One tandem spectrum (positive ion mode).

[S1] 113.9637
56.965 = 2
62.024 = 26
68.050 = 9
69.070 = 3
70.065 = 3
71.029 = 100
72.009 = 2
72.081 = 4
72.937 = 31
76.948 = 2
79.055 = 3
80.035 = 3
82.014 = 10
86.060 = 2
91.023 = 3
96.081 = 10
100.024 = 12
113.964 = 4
Reads as iron adduct ion (FeC2H4NO+). This scan alone may not settle the call. Eluted at 0.6 min.

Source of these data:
Source given for the study: environmental samples
MS platform: Q Exactive
Preparation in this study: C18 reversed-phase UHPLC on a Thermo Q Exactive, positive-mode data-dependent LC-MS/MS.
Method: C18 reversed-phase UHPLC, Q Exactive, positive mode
Project: EMP 500 Metabolomics
